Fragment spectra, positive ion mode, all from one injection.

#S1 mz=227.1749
<p m="195.1488" h="999"/>[C11H19N2O+ loss of CH4O] <p m="227.1747" h="635"/>[C12H23N2O2+ precursor] <p m="84.0810" h="481"/>[C5H10N+] <p m="112.0755" h="255"/>[C6H10NO+] <p m="96.0806" h="180"/>[C6H10N+] <p m="70.0656" h="106"/>[C4H8N+] <p m="157.1333" h="81"/>[C8H17N2O+ loss of C4H6O] <p m="89.1075" h="77"/>[C4H13N2+] <p m="200.1751" h="57"/> <p m="179.2256" h="56"/>
ID: C12H23N2O2+; most likely C12H22N2O2 as [M+H]+. No structure assigned. Confidence 0.83. Retention 209 s.
Possible structures for C12H22N2O2 [M+H]+ (probability): COC(C)(C)CN1CCC(NC2CC2)C1=O (7%); 3-(2-methoxy-2-methylpropyl)-1,3-diazaspiro[4.4]nonan-4-one, COC(C)(C)CN1CNC2(CCCC2)C1=O (3%); other (90%)

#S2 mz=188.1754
<p m="72.0811" h="999"/>[C4H10N+] <p m="100.0756" h="682"/>[C5H10NO+ loss of C4H12N2] <p m="171.1488" h="662"/>[C9H19N2O+ loss of NH3] <p m="188.1753" h="581"/>[C9H22N3O+ precursor] <p m="114.0911" h="214"/>[C6H12NO+ loss of C3H10N2] <p m="58.0656" h="142"/>[C3H8N+] <p m="117.1019" h="67"/>[C5H13N2O+ loss of C4H9N] <p m="112.1116" h="63"/>[C7H14N+ loss of C2H8N2O] <p m="179.2211" h="58"/> <p m="75.9877" h="48"/>
ID: Likely N8-Acetylspermidine, CC(=O)NCCCCNCCCN or a close isomer (C9H21N3O, [M+H]+). Class: Carboximidic acids and derivatives. Confidence 0.71. Retention 209 s.
Possible structures for C9H21N3O [M+H]+ (probability): N1-Acetylspermidine, CC(=O)NCCCNCCCCN (30%); N8-Acetylspermidine, CC(=O)NCCCCNCCCN (6%); other (64%)

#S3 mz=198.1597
<p m="198.1597" h="999"/>[C10H20N3O+ precursor] <p m="85.0762" h="201"/>[C4H9N2+] <p m="99.0917" h="137"/>[C5H11N2+ loss of C5H9NO] <p m="114.0911" h="114"/>[C6H12NO+ loss of C4H8N2] <p m="100.0757" h="112"/>[C5H10NO+ loss of C5H10N2] <p m="72.0810" h="43"/>[C4H10N+] <p m="85.9706" h="27"/> <p m="125.0276" h="26"/> <p m="126.1562" h="26"/> <p m="85.9739" h="25"/>
ID: Ion formula probably C10H20N3O+. Confidence 0.70. Retention 210 s.

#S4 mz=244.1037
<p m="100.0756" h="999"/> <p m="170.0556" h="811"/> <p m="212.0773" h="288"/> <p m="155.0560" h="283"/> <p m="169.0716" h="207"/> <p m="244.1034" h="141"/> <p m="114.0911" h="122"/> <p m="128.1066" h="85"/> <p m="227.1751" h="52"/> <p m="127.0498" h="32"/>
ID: Precursor loses CH4O to 212.0773, C2H5NO2 to 169.0716. Fragments with one fitting formula: 170.0556 C6H8N3O3+, 169.0716 C6H9N4O2+, 128.1066 C7H14NO+, 114.0911 C6H12NO+, 100.0756 C5H10NO+. Retention 210 s.

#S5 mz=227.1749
<p m="195.1488" h="999"/>[C11H19N2O+ loss of CH4O] <p m="227.1749" h="689"/>[C12H23N2O2+ precursor] <p m="84.0809" h="420"/>[C5H10N+] <p m="96.0807" h="270"/>[C6H10N+] <p m="112.0754" h="167"/>[C6H10NO+] <p m="157.1333" h="91"/>[C8H17N2O+ loss of C4H6O] <p m="200.1753" h="69"/> <p m="70.0655" h="51"/>[C4H8N+] <p m="89.1073" h="38"/> <p m="98.0964" h="36"/>
ID: C12H23N2O2+; most likely C12H22N2O2 as [M+H]+. No structure assigned. Confidence 0.82. Retention 211 s.
Possible structures for C12H22N2O2 [M+H]+ (probability): COC(C)(C)CN1CCC(NC2CC2)C1=O (7%); 3-(2-methoxy-2-methylpropyl)-1,3-diazaspiro[4.4]nonan-4-one, COC(C)(C)CN1CNC2(CCCC2)C1=O (3%); other (90%)

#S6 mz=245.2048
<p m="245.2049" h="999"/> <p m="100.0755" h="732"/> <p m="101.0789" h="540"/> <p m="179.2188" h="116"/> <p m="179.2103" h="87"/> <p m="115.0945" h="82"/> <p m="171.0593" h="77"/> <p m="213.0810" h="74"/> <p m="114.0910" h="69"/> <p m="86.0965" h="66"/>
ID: The ion is C12H26N3O2+. What was isolated is the M+1 isotope of that ion. Retention 212 s.

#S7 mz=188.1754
<p m="72.0811" h="999"/>[C4H10N+] <p m="100.0756" h="604"/>[C5H10NO+ loss of C4H12N2] <p m="188.1754" h="566"/>[C9H22N3O+ precursor] <p m="171.1488" h="499"/>[C9H19N2O+ loss of NH3] <p m="114.0911" h="211"/>[C6H12NO+ loss of C3H10N2] <p m="58.0656" h="168"/>[C3H8N+] <p m="117.1022" h="65"/>[C5H13N2O+ loss of C4H9N] <p m="179.2196" h="51"/> <p m="131.1177" h="51"/>[C6H15N2O+ loss of C3H7N] <p m="179.1805" h="45"/>
ID: Likely N8-Acetylspermidine, CC(=O)NCCCCNCCCN or a close isomer (C9H21N3O, [M+H]+). Class: Carboximidic acids and derivatives. Confidence 0.72. Retention 212 s.
Possible structures for C9H21N3O [M+H]+ (probability): N1-Acetylspermidine, CC(=O)NCCCNCCCCN (30%); N8-Acetylspermidine, CC(=O)NCCCCNCCCN (6%); other (64%)

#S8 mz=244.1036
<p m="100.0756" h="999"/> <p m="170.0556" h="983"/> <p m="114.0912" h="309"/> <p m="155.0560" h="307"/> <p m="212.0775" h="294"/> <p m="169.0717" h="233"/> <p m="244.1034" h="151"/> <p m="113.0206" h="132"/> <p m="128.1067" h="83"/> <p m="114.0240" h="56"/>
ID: Precursor loses CH4O to 212.0775, C2H5NO2 to 169.0717. Fragments with one fitting formula: 170.0556 C6H8N3O3+, 169.0717 C6H9N4O2+, 128.1067 C7H14NO+, 114.0912 C6H12NO+, 100.0756 C5H10NO+. Retention 214 s.

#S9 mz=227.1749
<p m="195.1488" h="999"/>[C11H19N2O+ loss of CH4O] <p m="227.1748" h="653"/>[C12H23N2O2+ precursor] <p m="84.0809" h="443"/>[C5H10N+] <p m="96.0807" h="201"/>[C6H10N+] <p m="112.0755" h="177"/>[C6H10NO+] <p m="157.1333" h="76"/>[C8H17N2O+ loss of C4H6O] <p m="70.0654" h="75"/>[C4H8N+] <p m="200.1754" h="45"/> <p m="89.1073" h="42"/>[C4H13N2+] <p m="179.2151" h="34"/>
ID: C12H23N2O2+; most likely C12H22N2O2 as [M+H]+. No structure assigned. Confidence 0.83. Retention 214 s.
Possible structures for C12H22N2O2 [M+H]+ (probability): COC(C)(C)CN1CCC(NC2CC2)C1=O (7%); 3-(2-methoxy-2-methylpropyl)-1,3-diazaspiro[4.4]nonan-4-one, COC(C)(C)CN1CNC2(CCCC2)C1=O (3%); other (90%)

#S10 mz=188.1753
<p m="72.0811" h="999"/>[C4H10N+] <p m="100.0756" h="675"/>[C5H10NO+ loss of C4H12N2] <p m="188.1754" h="574"/>[C9H22N3O+ precursor] <p m="171.1488" h="568"/>[C9H19N2O+ loss of NH3] <p m="114.0911" h="179"/>[C6H12NO+ loss of C3H10N2] <p m="58.0657" h="88"/>[C3H8N+] <p m="117.1020" h="80"/>[C5H13N2O+ loss of C4H9N] <p m="112.1119" h="56"/>[C7H14N+ loss of C2H8N2O] <p m="179.1622" h="55"/> <p m="179.2242" h="53"/>
ID: Likely N8-Acetylspermidine, CC(=O)NCCCCNCCCN or a close isomer (C9H21N3O, [M+H]+). Class: Carboximidic acids and derivatives. Confidence 0.71. Retention 215 s.
Possible structures for C9H21N3O [M+H]+ (probability): N1-Acetylspermidine, CC(=O)NCCCNCCCCN (30%); N8-Acetylspermidine, CC(=O)NCCCCNCCCN (6%); other (64%)

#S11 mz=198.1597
<p m="198.1597" h="999"/>[C10H20N3O+ precursor] <p m="85.0761" h="189"/>[C4H9N2+] <p m="99.0916" h="122"/>[C5H11N2+ loss of C5H9NO] <p m="100.0755" h="90"/>[C5H10NO+ loss of C5H10N2] <p m="114.0911" h="75"/>[C6H12NO+ loss of C4H8N2] <p m="179.1965" h="50"/> <p m="179.1818" h="38"/> <p m="72.0811" h="32"/>[C4H10N+] <p m="120.0800" h="30"/>[C8H10N+ loss of C2H10N2O] <p m="75.9919" h="26"/>
ID: Ion formula probably C10H20N3O+. Confidence 0.70. Retention 215 s.

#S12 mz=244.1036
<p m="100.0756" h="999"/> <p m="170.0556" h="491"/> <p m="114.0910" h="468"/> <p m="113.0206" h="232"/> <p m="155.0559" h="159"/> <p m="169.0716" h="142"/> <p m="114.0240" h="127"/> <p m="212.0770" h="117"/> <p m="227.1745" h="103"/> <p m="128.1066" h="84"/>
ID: Precursor loses CH4O to 212.0770, C2H5NO2 to 169.0716. Fragments with one fitting formula: 170.0556 C6H8N3O3+, 169.0716 C6H9N4O2+, 128.1066 C7H14NO+, 114.0910 C6H12NO+, 100.0756 C5H10NO+. Retention 216 s.

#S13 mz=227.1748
<p m="195.1487" h="999"/>[C11H19N2O+ loss of CH4O] <p m="227.1747" h="553"/>[C12H23N2O2+ precursor] <p m="84.0809" h="386"/>[C5H10N+] <p m="96.0807" h="219"/>[C6H10N+] <p m="112.0753" h="187"/>[C6H10NO+] <p m="70.0654" h="70"/>[C4H8N+] <p m="200.1753" h="61"/> <p m="157.1333" h="57"/>[C8H17N2O+ loss of C4H6O] <p m="89.1072" h="46"/>[C4H13N2+] <p m="152.1064" h="27"/>
ID: C12H23N2O2+; most likely C12H22N2O2 as [M+H]+. No structure assigned. Confidence 0.83. Retention 217 s.
Possible structures for C12H22N2O2 [M+H]+ (probability): COC(C)(C)CN1CCC(NC2CC2)C1=O (7%); 3-(2-methoxy-2-methylpropyl)-1,3-diazaspiro[4.4]nonan-4-one, COC(C)(C)CN1CNC2(CCCC2)C1=O (3%); other (90%)

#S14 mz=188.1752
<p m="72.0810" h="999"/>[C4H10N+] <p m="100.0756" h="555"/>[C5H10NO+ loss of C4H12N2] <p m="171.1487" h="541"/>[C9H19N2O+ loss of NH3] <p m="188.1750" h="461"/>[C9H22N3O+ precursor] <p m="114.0910" h="190"/>[C6H12NO+ loss of C3H10N2] <p m="117.1020" h="100"/>[C5H13N2O+ loss of C4H9N] <p m="58.0656" h="99"/>[C3H8N+] <p m="179.2231" h="65"/> <p m="179.2148" h="45"/> <p m="112.1120" h="44"/>[C7H14N+ loss of C2H8N2O]
ID: Likely N8-Acetylspermidine, CC(=O)NCCCCNCCCN or a close isomer (C9H21N3O, [M+H]+). Class: Carboximidic acids and derivatives. Confidence 0.71. Retention 218 s.
Possible structures for C9H21N3O [M+H]+ (probability): N1-Acetylspermidine, CC(=O)NCCCNCCCCN (30%); N8-Acetylspermidine, CC(=O)NCCCCNCCCN (6%); other (64%)

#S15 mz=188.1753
<p m="72.0810" h="999"/>[C4H10N+] <p m="100.0756" h="714"/>[C5H10NO+ loss of C4H12N2] <p m="188.1753" h="560"/>[C9H22N3O+ precursor] <p m="171.1488" h="534"/>[C9H19N2O+ loss of NH3] <p m="114.0911" h="294"/>[C6H12NO+ loss of C3H10N2] <p m="58.0656" h="143"/>[C3H8N+] <p m="112.1117" h="102"/>[C7H14N+ loss of C2H8N2O] <p m="117.1019" h="83"/>[C5H13N2O+ loss of C4H9N] <p m="123.8746" h="60"/> <p m="84.0809" h="56"/>[C5H10N+]
ID: Likely N8-Acetylspermidine, CC(=O)NCCCCNCCCN or a close isomer (C9H21N3O, [M+H]+). Class: Carboximidic acids and derivatives. Confidence 0.71. Retention 221 s.
Possible structures for C9H21N3O [M+H]+ (probability): N1-Acetylspermidine, CC(=O)NCCCNCCCCN (30%); N8-Acetylspermidine, CC(=O)NCCCCNCCCN (6%); other (64%)

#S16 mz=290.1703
<p m="72.0811" h="999"/>[C4H10N+] <p m="191.1021" h="542"/>[C7H15N2O4+ loss of C5H9NO] <p m="201.1227" h="484"/>[C9H17N2O3+ loss of C3H7NO2] <p m="173.1282" h="392"/>[C8H17N2O2+] <p m="74.0603" h="320"/>[C3H8NO+] <p m="128.1066" h="232"/>[C7H14NO+] <p m="225.1880" h="144"/> <p m="179.2251" h="110"/> <p m="160.1441" h="88"/>[C7H18N3O+] <p m="75.9887" h="77"/>
ID: [M+H]+ of C12H23N3O5; a weak lead is Val-Thr-Ala, CC(NC(=O)C(NC(=O)C(N)C(C)C)C(C)O)C(=O)O or something close to it. Confidence 0.50. Retention 222 s.
Possible structures for C12H23N3O5 [M+H]+ (probability): Val-Thr-Ala, CC(NC(=O)C(NC(=O)C(N)C(C)C)C(C)O)C(=O)O (41%); other (59%)

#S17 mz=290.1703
<p m="72.0811" h="999"/>[C4H10N+] <p m="191.1021" h="504"/>[C7H15N2O4+ loss of C5H9NO] <p m="201.1228" h="499"/>[C9H17N2O3+ loss of C3H7NO2] <p m="173.1279" h="437"/>[C8H17N2O2+] <p m="74.0603" h="349"/>[C3H8NO+] <p m="128.1065" h="176"/>[C7H14NO+] <p m="179.2299" h="110"/> <p m="179.1723" h="106"/> <p m="179.2216" h="103"/> <p m="179.8436" h="77"/>
ID: [M+H]+ of C12H23N3O5; a weak lead is Val-Thr-Ala, CC(NC(=O)C(NC(=O)C(N)C(C)C)C(C)O)C(=O)O or something close to it. Confidence 0.51. Retention 225 s.
Possible structures for C12H23N3O5 [M+H]+ (probability): Val-Thr-Ala, CC(NC(=O)C(NC(=O)C(N)C(C)C)C(C)O)C(=O)O (41%); other (59%)

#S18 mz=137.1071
<p m="137.1070" h="999"/>[C8H13N2+ precursor] <p m="95.0603" h="298"/>[C5H7N2+ loss of C3H6] <p m="96.0681" h="215"/> <p m="83.0606" h="50"/>[C4H7N2+ loss of C4H6] <p m="123.9693" h="41"/> <p m="123.9645" h="35"/> <p m="94.0407" h="34"/> <p m="60.0423" h="28"/>
ID: C8H13N2+; most likely C8H12N2 as [M+H]+. No structure assigned. Confidence 0.82. Retention 226 s.

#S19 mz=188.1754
<p m="72.0811" h="999"/>[C4H10N+] <p m="100.0755" h="729"/>[C5H10NO+ loss of C4H12N2] <p m="171.1489" h="583"/>[C9H19N2O+ loss of NH3] <p m="188.1752" h="530"/>[C9H22N3O+ precursor] <p m="114.0911" h="232"/>[C6H12NO+ loss of C3H10N2] <p m="58.0657" h="133"/>[C3H8N+] <p m="84.0809" h="90"/>[C5H10N+] <p m="117.1021" h="89"/>[C5H13N2O+ loss of C4H9N] <p m="131.1177" h="80"/>[C6H15N2O+ loss of C3H7N] <p m="179.8579" h="58"/>
ID: Likely N8-Acetylspermidine, CC(=O)NCCCCNCCCN or a close isomer (C9H21N3O, [M+H]+). Class: Carboximidic acids and derivatives. Confidence 0.72. Retention 227 s.
Possible structures for C9H21N3O [M+H]+ (probability): N1-Acetylspermidine, CC(=O)NCCCNCCCCN (30%); N8-Acetylspermidine, CC(=O)NCCCCNCCCN (6%); other (64%)

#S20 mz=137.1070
<p m="137.1070" h="999"/>[C8H13N2+ precursor] <p m="95.0603" h="308"/>[C5H7N2+ loss of C3H6] <p m="96.0681" h="206"/> <p m="129.9185" h="38"/> <p m="83.0605" h="33"/>[C4H7N2+ loss of C4H6] <p m="75.9155" h="32"/> <p m="85.0662" h="31"/> <p m="62.9162" h="28"/>
ID: C8H13N2+; most likely C8H12N2 as [M+H]+. No structure assigned. Confidence 0.83. Retention 228 s.

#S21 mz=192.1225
<p m="62.0605" h="999"/>[C2H8NO+] <p m="88.0394" h="209"/>[C3H6NO2+] <p m="192.1230" h="188"/>[C8H18NO4+ precursor] <p m="174.1122" h="119"/>[C8H16NO3+ loss of H2O] <p m="146.0266" h="60"/> <p m="156.1015" h="58"/>[C8H14NO2+ loss of 2 H2O] <p m="85.0649" h="45"/>[C5H9O+] <p m="103.0752" h="42"/>[C5H11O2+ loss of C3H7NO2] <p m="69.0702" h="40"/>[C5H9+] <p m="179.8595" h="38"/>
ID: [M+H]+ of C8H17NO4; best candidate, uncertain: 2,4-dihydroxy-N-(2-hydroxyethyl)-3,3-dimethylbutanamide, CC(C)(CO)C(O)C(=O)NCCO. Class: Organonitrogen compounds. Confidence 0.55. Retention 230 s.
Possible structures for C8H17NO4 [M+H]+ (probability): 2,4-dihydroxy-N-(2-hydroxyethyl)-3,3-dimethylbutanamide, CC(C)(CO)C(O)C(=O)NCCO (55%); other (45%)

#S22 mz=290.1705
<p m="72.0811" h="999"/>[C4H10N+] <p m="201.1228" h="524"/>[C9H17N2O3+ loss of C3H7NO2] <p m="191.1021" h="498"/>[C7H15N2O4+ loss of C5H9NO] <p m="173.1280" h="389"/>[C8H17N2O2+] <p m="74.0603" h="260"/>[C3H8NO+] <p m="128.1068" h="206"/>[C7H14NO+] <p m="179.2289" h="111"/> <p m="179.1835" h="84"/> <p m="173.0915" h="82"/>[C7H13N2O3+] <p m="94.0233" h="72"/>
ID: [M+H]+ of C12H23N3O5; a weak lead is Val-Thr-Ala, CC(NC(=O)C(NC(=O)C(N)C(C)C)C(C)O)C(=O)O or something close to it. Confidence 0.51. Retention 230 s.
Possible structures for C12H23N3O5 [M+H]+ (probability): Val-Thr-Ala, CC(NC(=O)C(NC(=O)C(N)C(C)C)C(C)O)C(=O)O (41%); other (59%)

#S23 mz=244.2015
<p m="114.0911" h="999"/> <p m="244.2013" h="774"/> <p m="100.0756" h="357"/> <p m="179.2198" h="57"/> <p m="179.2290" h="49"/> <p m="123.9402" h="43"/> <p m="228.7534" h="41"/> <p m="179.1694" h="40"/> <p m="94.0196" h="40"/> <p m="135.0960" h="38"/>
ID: Tentative formulas, best first: C12H26N3O2+ (47% of fragment height). Top candidate: [M+H]+ of C12H25N3O2. Assuming C12H26N3O2+: peaks explained: 114.0911 C6H12NO+, 100.0756 C5H10NO+. Retention 231 s.

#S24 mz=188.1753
<p m="72.0811" h="999"/>[C4H10N+] <p m="100.0756" h="627"/>[C5H10NO+ loss of C4H12N2] <p m="171.1489" h="510"/>[C9H19N2O+ loss of NH3] <p m="188.1754" h="461"/>[C9H22N3O+ precursor] <p m="114.0910" h="234"/>[C6H12NO+ loss of C3H10N2] <p m="58.0657" h="127"/>[C3H8N+] <p m="84.0810" h="100"/>[C5H10N+] <p m="179.2144" h="77"/> <p m="179.2059" h="56"/> <p m="179.1588" h="44"/>
ID: Likely N8-Acetylspermidine, CC(=O)NCCCCNCCCN or a close isomer (C9H21N3O, [M+H]+). Class: Carboximidic acids and derivatives. Confidence 0.71. Retention 232 s.
Possible structures for C9H21N3O [M+H]+ (probability): N1-Acetylspermidine, CC(=O)NCCCNCCCCN (30%); N8-Acetylspermidine, CC(=O)NCCCCNCCCN (6%); other (64%)

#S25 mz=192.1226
<p m="62.0605" h="999"/>[C2H8NO+] <p m="88.0394" h="273"/>[C3H6NO2+] <p m="192.1226" h="247"/>[C8H18NO4+ precursor] <p m="174.1119" h="191"/>[C8H16NO3+ loss of H2O] <p m="156.1019" h="80"/>[C8H14NO2+ loss of 2 H2O] <p m="146.0269" h="76"/> <p m="103.0753" h="66"/>[C5H11O2+ loss of C3H7NO2] <p m="179.2279" h="54"/> <p m="135.0850" h="47"/> <p m="85.0648" h="45"/>[C5H9O+]
ID: [M+H]+ of C8H17NO4; best candidate, uncertain: 2,4-dihydroxy-N-(2-hydroxyethyl)-3,3-dimethylbutanamide, CC(C)(CO)C(O)C(=O)NCCO. Class: Organonitrogen compounds. Confidence 0.56. Retention 232 s.
Possible structures for C8H17NO4 [M+H]+ (probability): 2,4-dihydroxy-N-(2-hydroxyethyl)-3,3-dimethylbutanamide, CC(C)(CO)C(O)C(=O)NCCO (56%); other (44%)

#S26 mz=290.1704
<p m="72.0811" h="999"/>[C4H10N+] <p m="191.1023" h="542"/>[C7H15N2O4+ loss of C5H9NO] <p m="173.1279" h="539"/>[C8H17N2O2+] <p m="201.1231" h="470"/>[C9H17N2O3+ loss of C3H7NO2] <p m="74.0603" h="303"/>[C3H8NO+] <p m="128.1067" h="223"/>[C7H14NO+] <p m="55.0548" h="97"/>[C4H7+] <p m="155.1174" h="82"/>[C8H15N2O+] <p m="179.2213" h="70"/> <p m="179.2114" h="69"/>
ID: [M+H]+ of C12H23N3O5; a weak lead is Val-Thr-Ala, CC(NC(=O)C(NC(=O)C(N)C(C)C)C(C)O)C(=O)O or something close to it. Confidence 0.51. Retention 233 s.
Possible structures for C12H23N3O5 [M+H]+ (probability): Val-Thr-Ala, CC(NC(=O)C(NC(=O)C(N)C(C)C)C(C)O)C(=O)O (41%); other (59%)

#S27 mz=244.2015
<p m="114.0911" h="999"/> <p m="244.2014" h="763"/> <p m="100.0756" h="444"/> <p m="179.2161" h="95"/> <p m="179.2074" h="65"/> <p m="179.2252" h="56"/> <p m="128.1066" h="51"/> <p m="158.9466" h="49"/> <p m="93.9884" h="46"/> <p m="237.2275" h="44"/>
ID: Fragments with one fitting formula: 128.1066 C7H14NO+, 114.0911 C6H12NO+, 100.0756 C5H10NO+. Tentative formulas, best first: C12H26N3O2+ (42% of fragment height). Retention 233 s.

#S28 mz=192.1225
<p m="62.0605" h="999"/>[C2H8NO+] <p m="192.1223" h="215"/>[C8H18NO4+ precursor] <p m="88.0394" h="168"/>[C3H6NO2+] <p m="174.1121" h="149"/>[C8H16NO3+ loss of H2O] <p m="156.1016" h="72"/>[C8H14NO2+ loss of 2 H2O] <p m="85.0649" h="60"/>[C5H9O+] <p m="103.0751" h="54"/>[C5H11O2+ loss of C3H7NO2] <p m="146.0268" h="52"/> <p m="179.2130" h="47"/> <p m="179.2047" h="41"/>
ID: [M+H]+ of C8H17NO4; best candidate, uncertain: 2,4-dihydroxy-N-(2-hydroxyethyl)-3,3-dimethylbutanamide, CC(C)(CO)C(O)C(=O)NCCO. Class: Organonitrogen compounds. Confidence 0.56. Retention 235 s.
Possible structures for C8H17NO4 [M+H]+ (probability): 2,4-dihydroxy-N-(2-hydroxyethyl)-3,3-dimethylbutanamide, CC(C)(CO)C(O)C(=O)NCCO (56%); other (44%)

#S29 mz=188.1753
<p m="72.0811" h="999"/>[C4H10N+] <p m="100.0756" h="614"/>[C5H10NO+ loss of C4H12N2] <p m="171.1489" h="450"/>[C9H19N2O+ loss of NH3] <p m="188.1751" h="420"/>[C9H22N3O+ precursor] <p m="114.0912" h="235"/>[C6H12NO+ loss of C3H10N2] <p m="84.0811" h="101"/>[C5H10N+] <p m="58.0657" h="98"/>[C3H8N+] <p m="179.2292" h="77"/> <p m="117.1022" h="76"/>[C5H13N2O+ loss of C4H9N] <p m="112.1118" h="75"/>[C7H14N+ loss of C2H8N2O]
ID: Likely N8-Acetylspermidine, CC(=O)NCCCCNCCCN or a close isomer (C9H21N3O, [M+H]+). Class: Carboximidic acids and derivatives. Confidence 0.71. Retention 235 s.
Possible structures for C9H21N3O [M+H]+ (probability): N1-Acetylspermidine, CC(=O)NCCCNCCCCN (30%); N8-Acetylspermidine, CC(=O)NCCCCNCCCN (6%); other (64%)

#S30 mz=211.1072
<p m="152.0703" h="999"/>[C8H10NO2+ loss of C2H5NO] <p m="211.1072" h="485"/>[C10H15N2O3+ precursor] <p m="140.0702" h="83"/>[C7H10NO2+ loss of C3H5NO] <p m="134.0596" h="82"/>[C8H8NO+ loss of C2H7NO2] <p m="162.0433" h="52"/> <p m="93.9363" h="51"/> <p m="93.9402" h="50"/> <p m="197.2112" h="48"/> <p m="151.0863" h="45"/>[C8H11N2O+ loss of C2H4O2] <p m="70.0362" h="41"/>
ID: [M+H]+ of C10H14N2O3; best candidate, uncertain: CC(=O)NCc1c(CO)cnc(C)c1O. Class: Pyridines and derivatives. Confidence 0.62. Retention 235 s.
Possible structures for C10H14N2O3 [M+H]+ (probability): CC(=O)NCc1c(CO)cnc(C)c1O (62%); CC(=O)NCc1c(C)cc(C)n(O)c1=O (4%); CC(=O)OCc1cnc(C)c(O)c1CN (4%); other (30%)

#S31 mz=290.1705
<p m="72.0811" h="999"/>[C4H10N+] <p m="173.1281" h="634"/>[C8H17N2O2+] <p m="191.1022" h="548"/>[C7H15N2O4+ loss of C5H9NO] <p m="201.1230" h="548"/>[C9H17N2O3+ loss of C3H7NO2] <p m="74.0603" h="401"/>[C3H8NO+] <p m="128.1065" h="270"/>[C7H14NO+] <p m="179.2080" h="110"/> <p m="155.1174" h="105"/>[C8H15N2O+] <p m="55.0548" h="80"/>[C4H7+] <p m="272.1596" h="72"/>[C12H22N3O4+ loss of H2O]
ID: [M+H]+ of C12H23N3O5; a weak lead is Val-Thr-Ala, CC(NC(=O)C(NC(=O)C(N)C(C)C)C(C)O)C(=O)O or something close to it. Confidence 0.51. Retention 236 s.
Possible structures for C12H23N3O5 [M+H]+ (probability): Val-Thr-Ala, CC(NC(=O)C(NC(=O)C(N)C(C)C)C(C)O)C(=O)O (41%); other (59%)

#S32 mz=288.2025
<p m="288.2021" h="999"/>[C12H26N5O3+ precursor] <p m="70.0655" h="522"/>[C4H8N+] <p m="175.1186" h="325"/>[C6H15N4O2+] <p m="60.0562" h="192"/> <p m="271.1759" h="167"/>[C12H23N4O3+ loss of NH3] <p m="224.1930" h="137"/> <p m="178.8205" h="122"/> <p m="112.0867" h="103"/>[C5H10N3+] <p m="178.8112" h="96"/> <p m="85.9535" h="85"/>
ID: [M+H]+ of C12H25N5O3; a weak lead is CCC(C)C(NC(=O)C(N)CCCN=C(N)N)C(=O)O or something close to it. Class: Carboxylic acids and derivatives. Confidence 0.52. Retention 237 s.
Possible structures for C12H25N5O3 [M+H]+ (probability): Arginylleucine, CC(C)CC(NC(=O)C(N)CCCNC(=N)N)C(=O)O (11%); CCC(C)C(NC(=O)C(N)CCCN=C(N)N)C(=O)O (5%); LR dipeptide, CC(C)CC(N)C(=O)NC(CCCN=C(N)N)C(=O)O (3%); other (81%)

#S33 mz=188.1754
<p m="72.0810" h="999"/>[C4H10N+] <p m="100.0756" h="710"/>[C5H10NO+ loss of C4H12N2] <p m="188.1753" h="622"/>[C9H22N3O+ precursor] <p m="171.1488" h="584"/>[C9H19N2O+ loss of NH3] <p m="114.0911" h="229"/>[C6H12NO+ loss of C3H10N2] <p m="58.0656" h="142"/>[C3H8N+] <p m="84.0808" h="128"/>[C5H10N+] <p m="179.2150" h="90"/> <p m="117.1019" h="72"/>[C5H13N2O+ loss of C4H9N] <p m="179.1662" h="66"/>
ID: Likely N8-Acetylspermidine, CC(=O)NCCCCNCCCN or a close isomer (C9H21N3O, [M+H]+). Class: Carboximidic acids and derivatives. Confidence 0.71. Retention 238 s.
Possible structures for C9H21N3O [M+H]+ (probability): N1-Acetylspermidine, CC(=O)NCCCNCCCCN (30%); N8-Acetylspermidine, CC(=O)NCCCCNCCCN (6%); other (64%)

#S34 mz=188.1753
<p m="72.0811" h="999"/>[C4H10N+] <p m="100.0757" h="659"/>[C5H10NO+ loss of C4H12N2] <p m="171.1487" h="569"/>[C9H19N2O+ loss of NH3] <p m="188.1754" h="534"/>[C9H22N3O+ precursor] <p m="114.0911" h="208"/>[C6H12NO+ loss of C3H10N2] <p m="58.0657" h="96"/>[C3H8N+] <p m="131.1176" h="91"/>[C6H15N2O+ loss of C3H7N] <p m="179.2077" h="78"/> <p m="117.1018" h="76"/>[C5H13N2O+ loss of C4H9N] <p m="112.1119" h="68"/>[C7H14N+ loss of C2H8N2O]
ID: Likely N8-Acetylspermidine, CC(=O)NCCCCNCCCN or a close isomer (C9H21N3O, [M+H]+). Class: Carboximidic acids and derivatives. Confidence 0.71. Retention 241 s.
Possible structures for C9H21N3O [M+H]+ (probability): N1-Acetylspermidine, CC(=O)NCCCNCCCCN (30%); N8-Acetylspermidine, CC(=O)NCCCCNCCCN (6%); other (64%)

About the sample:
Run type: pooled QC
Method: positive ionization, MS/MS, C18 HPLC-HRMS
Title: Comparative metabolomics with Metaboseek reveals functions of peroxisomal alpha-oxidation in C. elegans
